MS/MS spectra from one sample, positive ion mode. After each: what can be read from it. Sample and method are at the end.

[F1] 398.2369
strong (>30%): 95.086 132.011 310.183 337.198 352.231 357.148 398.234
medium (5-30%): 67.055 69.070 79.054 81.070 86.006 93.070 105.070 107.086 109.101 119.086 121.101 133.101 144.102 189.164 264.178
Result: Tentative composition C21H36NO4S+. Confidence 0.56. tR 338 s.
Fragment ions: 398.234 precursor | 352.231 C20H34NO2S+ (CH2O2 lost) | 310.183 C17H28NO2S+ (C4H8O2 lost) | 264.178 C16H26NS+ | 189.164 C14H21+ | 144.102 C7H14NO2+ | 132.011 C4H6NO2S+ | 121.101 C9H13+ | 119.086 C9H11+ | 109.101 C8H13+ | 107.086 C8H11+ | 105.070 C8H9+ | 95.086 C7H11+ | 93.070 C7H9+ | 86.006 C3H4NS+ | 81.070 C6H9+ | 79.054 C6H7+ | 69.070 C5H9+ | 67.055 C5H7+

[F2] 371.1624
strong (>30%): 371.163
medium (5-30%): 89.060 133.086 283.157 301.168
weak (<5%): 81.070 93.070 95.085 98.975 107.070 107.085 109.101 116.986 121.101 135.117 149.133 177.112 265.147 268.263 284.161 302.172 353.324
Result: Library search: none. No formula scored well. Fragments with one fitting formula: 149.133 C11H17+, 135.117 C10H15+, 121.101 C9H13+, 109.101 C8H13+, 107.085 C8H11+, 107.070 C4H11O3+, 95.085 C7H11+, 93.070 C7H9+, 89.060 C4H9O2+, 81.070 C6H9+. Commonly read as 89.060 (polyethylene glycol unit), though other structures fit. tR 339 s.

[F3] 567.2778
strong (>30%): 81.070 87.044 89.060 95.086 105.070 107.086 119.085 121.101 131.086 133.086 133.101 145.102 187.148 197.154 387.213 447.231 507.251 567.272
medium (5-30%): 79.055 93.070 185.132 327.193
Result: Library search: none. No formula scored well. Losses from the precursor: C6H12O6 to 387.213. Fragments with one fitting formula: 145.102 C11H13+, 131.086 C10H11+, 121.101 C9H13+, 119.085 C9H11+, 107.086 C8H11+, 105.070 C8H9+, 95.086 C7H11+, 93.070 C7H9+, 89.060 C4H9O2+, 87.044 C4H7O2+, 81.070 C6H9+, 79.055 C6H7+. Commonly read as 89.060 (polyethylene glycol unit), though other structures fit. tR 338 s.

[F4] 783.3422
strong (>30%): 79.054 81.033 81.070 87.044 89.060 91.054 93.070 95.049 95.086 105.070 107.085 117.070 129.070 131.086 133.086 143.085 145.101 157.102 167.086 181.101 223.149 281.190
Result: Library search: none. No formula scored well. Fragments with one fitting formula: 157.102 C12H13+, 145.101 C11H13+, 143.085 C11H11+, 131.086 C10H11+, 129.070 C10H9+, 117.070 C9H9+, 107.085 C8H11+, 105.070 C8H9+, 95.086 C7H11+, 95.049 C6H7O+, 93.070 C7H9+, 91.054 C7H7+, 89.060 C4H9O2+, 87.044 C4H7O2+, 81.070 C6H9+, 81.033 C5H5O+, 79.054 C6H7+. Commonly read as 91.054 (benzyl or tropylium), 89.060 (polyethylene glycol unit), though other structures fit. tR 341 s.

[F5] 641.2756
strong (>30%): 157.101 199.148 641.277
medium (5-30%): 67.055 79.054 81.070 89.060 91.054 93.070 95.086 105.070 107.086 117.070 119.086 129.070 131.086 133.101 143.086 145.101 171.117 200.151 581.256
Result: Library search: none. Tentative formulas, best first: C26H45N2O16+ 0.50. Losses from the precursor: C2H4O2 to 581.256. Fragments with one fitting formula: 171.117 C13H15+, 157.101 C12H13+, 145.101 C11H13+, 143.086 C11H11+, 131.086 C10H11+, 129.070 C10H9+, 119.086 C9H11+, 117.070 C9H9+, 107.086 C8H11+, 105.070 C8H9+, 95.086 C7H11+, 93.070 C7H9+, 91.054 C7H7+, 89.060 C4H9O2+, 81.070 C6H9+, 79.054 C6H7+, 67.055 C5H7+. Commonly read as 91.054 (benzyl or tropylium), though other structures fit. tR 335 s.

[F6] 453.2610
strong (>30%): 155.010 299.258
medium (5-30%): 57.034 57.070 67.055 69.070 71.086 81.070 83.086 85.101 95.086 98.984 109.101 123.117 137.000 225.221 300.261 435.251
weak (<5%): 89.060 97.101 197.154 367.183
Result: Tentative composition C21H42O8P+. Class: Glycerophospholipids. Confidence 0.70. tR 335 s.
Fragment ions: 435.251 C21H40O7P+ (H2O lost) | 299.258 C18H35O3+ | 225.221 C15H29O+ | 197.154 C12H21O2+ | 155.010 C3H8O5P+ | 137.000 C3H6O4P+ | 123.117 C9H15+ | 109.101 C8H13+ | 98.984 H4O4P+ | 95.086 C7H11+ | 85.101 C6H13+ | 83.086 C6H11+ | 81.070 C6H9+ | 71.086 C5H11+ | 69.070 C5H9+ | 67.055 C5H7+ | 57.070 C4H9+ | 57.034 C3H5O+

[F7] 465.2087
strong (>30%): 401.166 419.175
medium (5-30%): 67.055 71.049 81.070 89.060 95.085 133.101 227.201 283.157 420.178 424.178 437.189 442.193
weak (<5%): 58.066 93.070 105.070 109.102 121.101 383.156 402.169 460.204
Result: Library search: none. No formula scored well. Fragments with one fitting formula: 95.085 C7H11+, 89.060 C4H9O2+, 81.070 C6H9+, 71.049 C4H7O+, 67.055 C5H7+. tR 337 s.

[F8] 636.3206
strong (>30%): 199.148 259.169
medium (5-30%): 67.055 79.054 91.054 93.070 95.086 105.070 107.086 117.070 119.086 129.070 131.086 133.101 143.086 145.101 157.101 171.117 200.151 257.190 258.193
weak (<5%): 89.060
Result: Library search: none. No formula scored well. Fragments with one fitting formula: 171.117 C13H15+, 157.101 C12H13+, 145.101 C11H13+, 143.086 C11H11+, 131.086 C10H11+, 129.070 C10H9+, 119.086 C9H11+, 117.070 C9H9+, 107.086 C8H11+, 105.070 C8H9+, 95.086 C7H11+, 93.070 C7H9+, 91.054 C7H7+, 79.054 C6H7+, 67.055 C5H7+. tR 335 s.

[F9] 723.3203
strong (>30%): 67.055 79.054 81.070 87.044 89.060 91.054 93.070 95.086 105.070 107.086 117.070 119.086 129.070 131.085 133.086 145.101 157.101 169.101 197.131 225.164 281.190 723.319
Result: Likely formula C34H52O15 ([M+Na]+, ion C34H52NaO15+). This ion alone may not settle the call. Confidence 0.85. tR 341 s.
Fragment ions: 723.319 precursor | 281.190 C20H25O+ | 225.164 C17H21+ | 169.101 C13H13+ | 157.101 C12H13+ | 145.101 C11H13+ | 131.085 C10H11+ | 129.070 C10H9+ | 119.086 C9H11+ | 117.070 C9H9+ | 107.086 C8H11+ | 105.070 C8H9+ | 95.086 C7H11+ | 93.070 C7H9+ | 91.054 C7H7+ | 89.060 C4H9O2+ | 87.044 C4H7O2+ | 81.070 C6H9+ | 79.054 C6H7+ | 67.055 C5H7+

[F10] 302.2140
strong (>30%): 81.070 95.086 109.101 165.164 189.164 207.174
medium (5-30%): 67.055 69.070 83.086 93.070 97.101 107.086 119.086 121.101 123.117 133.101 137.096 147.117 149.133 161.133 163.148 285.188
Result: Tentative composition C16H32NO2S+. Confidence 0.81. tR 342 s.
Fragment ions: 285.188 C16H29O2S+ (NH3 lost) | 207.174 C14H23O+ (C2H9NOS lost) | 189.164 C14H21+ | 165.164 C12H21+ | 163.148 C12H19+ | 161.133 C12H17+ | 149.133 C11H17+ | 147.117 C11H15+ | 137.096 C9H13O+ | 123.117 C9H15+ | 121.101 C9H13+ | 119.086 C9H11+ | 109.101 C8H13+ | 107.086 C8H11+ | 97.101 C7H13+ | 95.086 C7H11+ | 93.070 C7H9+ | 83.086 C6H11+ | 81.070 C6H9+ | 69.070 C5H9+ | 67.055 C5H7+

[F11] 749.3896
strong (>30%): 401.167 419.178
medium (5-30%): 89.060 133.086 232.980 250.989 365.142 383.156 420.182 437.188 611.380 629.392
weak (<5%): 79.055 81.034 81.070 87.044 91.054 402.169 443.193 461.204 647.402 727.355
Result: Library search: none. No formula scored well. Fragments with one fitting formula: 89.060 C4H9O2+. tR 341 s.

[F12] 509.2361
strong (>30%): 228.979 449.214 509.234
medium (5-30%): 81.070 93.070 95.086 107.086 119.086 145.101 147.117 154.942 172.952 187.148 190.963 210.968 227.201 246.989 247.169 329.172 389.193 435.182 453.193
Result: Likely formula C24H38O10 ([M+Na]+, ion C24H38NaO10+). Confidence 0.86. tR 333 s.
Fragment ions: 509.234 precursor | 449.214 C22H34NaO8+ (C2H4O2 lost) | 389.193 C20H30NaO6+ | 329.172 C18H26NaO4+ | 247.169 C16H23O2+ | 227.201 C14H27O2+ | 187.148 C14H19+ | 147.117 C11H15+ | 145.101 C11H13+ | 119.086 C9H11+ | 107.086 C8H11+ | 95.086 C7H11+ | 93.070 C7H9+ | 81.070 C6H9+

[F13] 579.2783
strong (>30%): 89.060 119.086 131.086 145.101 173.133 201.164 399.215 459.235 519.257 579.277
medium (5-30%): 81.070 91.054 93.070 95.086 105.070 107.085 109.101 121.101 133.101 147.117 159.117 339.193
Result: Tentative composition C28H44NaO11+. Confidence 0.59. tR 341 s.
Fragment ions: 579.277 precursor | 519.257 C26H40NaO9+ (C2H4O2 lost) | 459.235 C24H36NaO7+ | 399.215 C22H32NaO5+ | 339.193 C20H28NaO3+ | 201.164 C15H21+ | 173.133 C13H17+ | 159.117 C12H15+ | 147.117 C11H15+ | 145.101 C11H13+ | 131.086 C10H11+ | 121.101 C9H13+ | 119.086 C9H11+ | 109.101 C8H13+ | 107.085 C8H11+ | 105.070 C8H9+ | 95.086 C7H11+ | 93.070 C7H9+ | 91.054 C7H7+ | 89.060 C4H9O2+ | 81.070 C6H9+

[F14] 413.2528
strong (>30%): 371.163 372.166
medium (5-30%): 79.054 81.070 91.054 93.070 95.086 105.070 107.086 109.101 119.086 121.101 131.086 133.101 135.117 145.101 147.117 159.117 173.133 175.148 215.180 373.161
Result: Likely formula C22H36O7 ([M+H]+, ion C22H37O7+). A better scan would help confirm this. Confidence 0.80. tR 341 s.
Fragment ions: 215.180 C16H23+ | 175.148 C13H19+ | 173.133 C13H17+ | 159.117 C12H15+ | 147.117 C11H15+ | 145.101 C11H13+ | 135.117 C10H15+ | 131.086 C10H11+ | 121.101 C9H13+ | 119.086 C9H11+ | 109.101 C8H13+ | 107.086 C8H11+ | 105.070 C8H9+ | 95.086 C7H11+ | 93.070 C7H9+ | 91.054 C7H7+ | 81.070 C6H9+ | 79.054 C6H7+

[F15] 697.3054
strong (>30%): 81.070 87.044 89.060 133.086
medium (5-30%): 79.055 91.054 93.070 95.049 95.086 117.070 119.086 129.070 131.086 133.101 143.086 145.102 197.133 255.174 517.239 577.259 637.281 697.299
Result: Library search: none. No formula scored well. Fragments with one fitting formula: 145.102 C11H13+, 143.086 C11H11+, 131.086 C10H11+, 129.070 C10H9+, 119.086 C9H11+, 117.070 C9H9+, 95.086 C7H11+, 95.049 C6H7O+, 93.070 C7H9+, 91.054 C7H7+, 89.060 C4H9O2+, 87.044 C4H7O2+, 81.070 C6H9+, 79.055 C6H7+. Commonly read as 91.054 (benzyl or tropylium), 89.060 (polyethylene glycol unit), though other structures fit. tR 335 s.

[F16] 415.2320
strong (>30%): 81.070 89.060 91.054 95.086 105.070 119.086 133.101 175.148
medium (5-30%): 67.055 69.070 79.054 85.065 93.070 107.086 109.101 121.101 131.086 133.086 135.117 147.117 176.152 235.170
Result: Likely formula C21H34O8 ([M+H]+, ion C21H35O8+). Confidence 0.85. tR 337 s.
Fragment ions: 235.170 C15H23O2+ | 175.148 C13H19+ | 147.117 C11H15+ | 135.117 C10H15+ | 131.086 C10H11+ | 121.101 C9H13+ | 119.086 C9H11+ | 109.101 C8H13+ | 107.086 C8H11+ | 105.070 C8H9+ | 95.086 C7H11+ | 93.070 C7H9+ | 91.054 C7H7+ | 89.060 C4H9O2+ | 85.065 C5H9O+ | 81.070 C6H9+ | 79.054 C6H7+ | 69.070 C5H9+ | 67.055 C5H7+
Chance of each structure for C21H34O8 [M+H]+: CC(=O)OC(C)C=CC1=C(C)CC(OC2OC(CO)C(O)C(O)C2O)CC1(C)C (in silico) 11% | other 89%

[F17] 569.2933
strong (>30%): 81.070 89.060 93.070 95.086 133.086 133.101 389.230 449.251 509.276 569.294
medium (5-30%): 91.054 105.070 107.085 109.101 119.086 121.101 131.085 135.117 145.102 147.117 187.148 329.209
Result: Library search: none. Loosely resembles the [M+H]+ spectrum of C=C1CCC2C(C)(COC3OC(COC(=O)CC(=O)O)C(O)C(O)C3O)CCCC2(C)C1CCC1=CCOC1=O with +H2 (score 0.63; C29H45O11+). Tentative formulas, best first: C27H46NaO11+ 0.22. Losses from the precursor: C6H12O6 to 389.230. Fragments with one fitting formula: 147.117 C11H15+, 145.102 C11H13+, 135.117 C10H15+, 131.085 C10H11+, 121.101 C9H13+, 119.086 C9H11+, 109.101 C8H13+, 107.085 C8H11+, 105.070 C8H9+, 95.086 C7H11+, 93.070 C7H9+, 91.054 C7H7+, 89.060 C4H9O2+, 81.070 C6H9+. Commonly read as 91.054 (benzyl or tropylium), 89.060 (polyethylene glycol unit), though other structures fit. tR 334 s.

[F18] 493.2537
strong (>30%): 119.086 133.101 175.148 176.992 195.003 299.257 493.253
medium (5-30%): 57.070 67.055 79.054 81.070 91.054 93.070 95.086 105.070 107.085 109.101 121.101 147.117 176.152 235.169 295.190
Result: Probably LPG 15:0, C21H43O9P, as [M+Na]+. A better scan would help confirm this. Confidence 0.80. tR 336 s.
Fragment ions: 493.253 precursor | 299.257 C18H35O3+ | 235.169 C15H23O2+ | 195.003 C3H9NaO6P+ | 176.992 C3H7NaO5P+ | 175.148 C13H19+ | 147.117 C11H15+ | 121.101 C9H13+ | 119.086 C9H11+ | 109.101 C8H13+ | 107.085 C8H11+ | 105.070 C8H9+ | 95.086 C7H11+ | 93.070 C7H9+ | 91.054 C7H7+ | 81.070 C6H9+ | 79.054 C6H7+ | 67.055 C5H7+ | 57.070 C4H9+

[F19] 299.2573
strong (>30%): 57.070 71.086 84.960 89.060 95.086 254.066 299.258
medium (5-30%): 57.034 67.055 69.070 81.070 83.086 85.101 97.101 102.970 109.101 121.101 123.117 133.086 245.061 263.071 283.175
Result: Tentative composition C18H35O3+. Confidence 0.86. tR 336 s.
Fragment ions: 299.258 precursor | 123.117 C9H15+ | 121.101 C9H13+ | 109.101 C8H13+ | 97.101 C7H13+ | 95.086 C7H11+ | 85.101 C6H13+ | 83.086 C6H11+ | 81.070 C6H9+ | 71.086 C5H11+ | 69.070 C5H9+ | 67.055 C5H7+ | 57.070 C4H9+ | 57.034 C3H5O+

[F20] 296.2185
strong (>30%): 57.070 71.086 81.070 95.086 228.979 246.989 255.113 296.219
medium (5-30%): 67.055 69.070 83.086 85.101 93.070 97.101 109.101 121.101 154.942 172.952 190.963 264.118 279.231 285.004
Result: Tentative composition C15H31NNaO3+. This ion alone may not settle the call. Confidence 0.81. tR 334 s.
Fragment ions: 296.219 precursor | 121.101 C9H13+ | 109.101 C8H13+ | 97.101 C7H13+ | 95.086 C7H11+ | 93.070 C7H9+ | 85.101 C6H13+ | 83.086 C6H11+ | 81.070 C6H9+ | 71.086 C5H11+ | 69.070 C5H9+ | 67.055 C5H7+ | 57.070 C4H9+

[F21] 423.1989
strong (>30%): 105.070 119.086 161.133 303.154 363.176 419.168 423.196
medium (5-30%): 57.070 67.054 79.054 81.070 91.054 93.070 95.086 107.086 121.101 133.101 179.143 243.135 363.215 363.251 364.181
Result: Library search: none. Tentative formulas, best first: C20H32NaO8+ 0.13. Losses from the precursor: C6H12O6 to 243.135. Fragments with one fitting formula: 161.133 C12H17+, 121.101 C9H13+, 119.086 C9H11+, 107.086 C8H11+, 105.070 C8H9+, 95.086 C7H11+, 93.070 C7H9+, 91.054 C7H7+, 81.070 C6H9+, 79.054 C6H7+, 67.054 C5H7+, 57.070 C4H9+. Commonly read as 91.054 (benzyl or tropylium), though other structures fit. tR 336 s.

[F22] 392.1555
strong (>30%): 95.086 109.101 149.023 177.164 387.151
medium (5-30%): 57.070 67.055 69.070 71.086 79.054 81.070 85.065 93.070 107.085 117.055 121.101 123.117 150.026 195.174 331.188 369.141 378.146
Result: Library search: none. No formula scored well. Fragments with one fitting formula: 123.117 C9H15+, 121.101 C9H13+, 117.055 C5H9O3+, 109.101 C8H13+, 107.085 C8H11+, 95.086 C7H11+, 93.070 C7H9+, 85.065 C5H9O+, 81.070 C6H9+, 79.054 C6H7+, 71.086 C5H11+, 69.070 C5H9+, 67.055 C5H7+, 57.070 C4H9+. tR 334 s.

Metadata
Organism or sample type: Homo sapiens
Acquired on: Q Exactive
Study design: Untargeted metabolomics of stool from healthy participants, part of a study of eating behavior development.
This injection: material: stool; clinical group: healthy; extract: ethanol-water (9:1); method: C18 RP-UHPLC, Q Exactive, positive mode
Study: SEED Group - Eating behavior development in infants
